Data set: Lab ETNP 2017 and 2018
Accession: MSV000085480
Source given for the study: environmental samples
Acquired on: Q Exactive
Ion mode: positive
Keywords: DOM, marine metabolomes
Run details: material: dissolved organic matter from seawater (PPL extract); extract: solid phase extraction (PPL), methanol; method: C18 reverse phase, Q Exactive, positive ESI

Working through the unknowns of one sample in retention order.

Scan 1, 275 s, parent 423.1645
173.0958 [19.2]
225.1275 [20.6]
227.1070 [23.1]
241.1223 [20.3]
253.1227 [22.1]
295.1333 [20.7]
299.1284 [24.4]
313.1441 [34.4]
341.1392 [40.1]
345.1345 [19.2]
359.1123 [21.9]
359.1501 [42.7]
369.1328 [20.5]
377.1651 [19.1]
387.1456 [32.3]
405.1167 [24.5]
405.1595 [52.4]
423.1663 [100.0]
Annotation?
C21H27O9+; most likely C21H26O9 as [M+H]+. No structure assigned. Class: Prenol lipids. (p = 0.93).
Peaks: 173.0958 = C12H13O+; 225.1275 = C16H17O+; 227.1070 = C15H15O2+; 241.1223 = C16H17O2+; 253.1227 = C17H17O2+; 295.1333 = C19H19O3+; 299.1284 = C18H19O4+; 313.1441 = C19H21O4+; 341.1392 = C20H21O5+ loss of CH6O4; 345.1345 = C19H21O6+ loss of C2H6O3; 359.1123 = C19H19O7+ loss of C2H8O2; 359.1501 = C20H23O6+ loss of CH2O2 + H2O; 369.1328 = C21H21O6+ loss of 3 H2O; 423.1663 = C21H27O9+ (precursor)

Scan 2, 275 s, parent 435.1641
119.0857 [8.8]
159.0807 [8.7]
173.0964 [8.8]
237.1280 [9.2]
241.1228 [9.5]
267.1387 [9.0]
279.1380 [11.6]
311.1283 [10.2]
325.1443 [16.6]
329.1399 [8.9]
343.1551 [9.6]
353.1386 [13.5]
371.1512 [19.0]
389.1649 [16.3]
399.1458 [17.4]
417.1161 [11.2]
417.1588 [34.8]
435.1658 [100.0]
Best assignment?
C22H27O9+; most likely C22H26O9 as [M+H]+. No structure assigned. (p = 0.72).
Peaks: 119.0857 = C9H11+; 159.0807 = C11H11O+; 173.0964 = C12H13O+; 237.1280 = C17H17O+; 241.1228 = C16H17O2+; 267.1387 = C18H19O2+; 279.1380 = C19H19O2+; 311.1283 = C19H19O4+; 325.1443 = C20H21O4+; 343.1551 = C20H23O5+ loss of C2H4O4; 353.1386 = C21H21O5+ loss of CH6O4; 435.1658 = C22H27O9+ (precursor)

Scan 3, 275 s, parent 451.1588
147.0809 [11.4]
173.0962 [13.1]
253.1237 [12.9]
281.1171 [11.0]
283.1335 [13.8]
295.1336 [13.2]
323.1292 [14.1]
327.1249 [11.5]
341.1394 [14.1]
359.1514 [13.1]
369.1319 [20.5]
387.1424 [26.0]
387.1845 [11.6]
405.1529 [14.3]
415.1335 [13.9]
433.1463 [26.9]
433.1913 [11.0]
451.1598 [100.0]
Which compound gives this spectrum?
Tentative composition C22H27O10+. (p = 0.61).
Peaks: 147.0809 = C10H11O+; 173.0962 = C12H13O+; 281.1171 = C18H17O3+; 283.1335 = C18H19O3+; 295.1336 = C19H19O3+; 323.1292 = C20H19O4+; 341.1394 = C20H21O5+; 451.1598 = C22H27O10+ (precursor)
